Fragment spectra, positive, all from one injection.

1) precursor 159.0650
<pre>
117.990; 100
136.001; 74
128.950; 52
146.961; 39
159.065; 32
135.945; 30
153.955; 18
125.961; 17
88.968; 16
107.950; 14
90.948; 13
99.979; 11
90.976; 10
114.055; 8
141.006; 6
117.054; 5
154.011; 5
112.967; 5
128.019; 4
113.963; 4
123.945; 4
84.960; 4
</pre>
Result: Likely formula C7H10O4 ([M+H]+, ion C7H11O4+). Some main peaks are unassigned, so the spectrum may be mixed. Elutes at 32 s.

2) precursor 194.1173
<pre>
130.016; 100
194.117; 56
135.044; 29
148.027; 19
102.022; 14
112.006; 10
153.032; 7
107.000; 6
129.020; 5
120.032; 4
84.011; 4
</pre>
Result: Ion formula probably C11H16NO2+. Some main peaks are unassigned, so the spectrum may be mixed. Elutes at 32 s.

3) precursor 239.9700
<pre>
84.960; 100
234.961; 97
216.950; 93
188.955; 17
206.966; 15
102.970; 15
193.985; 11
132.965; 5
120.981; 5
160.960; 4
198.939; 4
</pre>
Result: Likely inorganic or metal-containing ion. Confidence 0.80. Elutes at 33 s.

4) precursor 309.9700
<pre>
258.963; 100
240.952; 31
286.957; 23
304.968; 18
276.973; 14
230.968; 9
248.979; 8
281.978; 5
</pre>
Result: Likely inorganic or metal-containing ion. Confidence 0.80. Elutes at 34 s.

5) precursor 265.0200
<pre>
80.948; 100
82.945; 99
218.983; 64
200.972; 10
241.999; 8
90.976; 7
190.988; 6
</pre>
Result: Likely inorganic or metal-containing ion. Confidence 0.80. Elutes at 35 s.

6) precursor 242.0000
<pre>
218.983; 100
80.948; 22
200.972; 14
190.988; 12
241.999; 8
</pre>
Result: Likely inorganic or metal-containing ion. Confidence 0.80. Elutes at 36 s.

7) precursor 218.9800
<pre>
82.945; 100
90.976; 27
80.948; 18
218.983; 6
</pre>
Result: Likely inorganic or metal-containing ion. Confidence 0.80. Elutes at 36 s.

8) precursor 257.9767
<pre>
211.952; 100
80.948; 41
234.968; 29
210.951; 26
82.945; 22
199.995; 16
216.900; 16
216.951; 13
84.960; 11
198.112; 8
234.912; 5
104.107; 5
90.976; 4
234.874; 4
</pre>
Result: Likely inorganic or metal-containing ion. Confidence 0.80. Elutes at 37 s.

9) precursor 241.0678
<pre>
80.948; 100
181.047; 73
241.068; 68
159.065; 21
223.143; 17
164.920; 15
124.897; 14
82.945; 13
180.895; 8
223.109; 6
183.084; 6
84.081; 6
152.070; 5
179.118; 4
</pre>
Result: The ion is C9H14NaO6+. Elutes at 37 s.

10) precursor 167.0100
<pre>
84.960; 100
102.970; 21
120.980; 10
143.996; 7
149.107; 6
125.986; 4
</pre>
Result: Reads as calcium adduct ion (CaC3H8N2O2Na+). Confidence 0.86. Elutes at 38 s.

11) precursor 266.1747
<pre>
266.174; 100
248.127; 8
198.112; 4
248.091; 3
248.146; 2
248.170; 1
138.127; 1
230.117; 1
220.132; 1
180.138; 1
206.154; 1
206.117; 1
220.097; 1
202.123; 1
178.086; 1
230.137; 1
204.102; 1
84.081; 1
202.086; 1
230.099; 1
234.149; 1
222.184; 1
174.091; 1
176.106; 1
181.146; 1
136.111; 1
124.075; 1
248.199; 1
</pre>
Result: The ion is C15H24NO3+. This scan alone may not settle the call. Elutes at 40 s.

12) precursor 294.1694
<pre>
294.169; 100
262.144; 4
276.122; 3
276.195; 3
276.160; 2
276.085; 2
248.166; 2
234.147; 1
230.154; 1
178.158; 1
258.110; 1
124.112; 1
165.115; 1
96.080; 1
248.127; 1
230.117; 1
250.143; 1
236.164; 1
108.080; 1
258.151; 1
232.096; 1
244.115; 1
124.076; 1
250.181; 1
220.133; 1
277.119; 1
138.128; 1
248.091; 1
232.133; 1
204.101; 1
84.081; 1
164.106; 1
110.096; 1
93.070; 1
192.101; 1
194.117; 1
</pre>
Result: Ion formula probably C16H24NO4+. Elutes at 41 s.

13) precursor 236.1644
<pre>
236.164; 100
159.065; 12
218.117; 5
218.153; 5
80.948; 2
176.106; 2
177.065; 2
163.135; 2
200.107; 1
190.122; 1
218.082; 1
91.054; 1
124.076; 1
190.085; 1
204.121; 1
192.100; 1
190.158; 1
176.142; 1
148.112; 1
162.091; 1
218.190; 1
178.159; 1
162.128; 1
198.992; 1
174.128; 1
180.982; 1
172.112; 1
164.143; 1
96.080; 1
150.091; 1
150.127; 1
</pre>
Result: Ion formula probably C14H22NO2+. Elutes at 42 s.

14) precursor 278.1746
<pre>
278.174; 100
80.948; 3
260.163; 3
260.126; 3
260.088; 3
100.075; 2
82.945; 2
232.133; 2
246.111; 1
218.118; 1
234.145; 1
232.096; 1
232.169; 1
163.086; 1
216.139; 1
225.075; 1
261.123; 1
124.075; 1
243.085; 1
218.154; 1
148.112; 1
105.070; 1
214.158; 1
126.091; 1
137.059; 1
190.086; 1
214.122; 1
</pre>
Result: The ion is C16H24NO3+. Elutes at 42 s.

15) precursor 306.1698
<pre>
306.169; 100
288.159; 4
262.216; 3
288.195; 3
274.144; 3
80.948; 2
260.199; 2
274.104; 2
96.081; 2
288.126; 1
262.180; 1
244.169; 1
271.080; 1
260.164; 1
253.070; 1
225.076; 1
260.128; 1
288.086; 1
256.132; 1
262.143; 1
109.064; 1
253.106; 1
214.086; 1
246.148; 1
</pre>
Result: Ion formula probably C17H24NO4+. Elutes at 42 s.

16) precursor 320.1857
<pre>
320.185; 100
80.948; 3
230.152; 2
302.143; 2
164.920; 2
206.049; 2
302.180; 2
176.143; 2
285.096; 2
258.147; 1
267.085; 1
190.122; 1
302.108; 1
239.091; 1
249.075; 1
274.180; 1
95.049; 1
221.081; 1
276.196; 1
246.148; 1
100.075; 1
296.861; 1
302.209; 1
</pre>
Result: Ion formula probably C18H26NO4+. This scan alone may not settle the call. Elutes at 43 s.
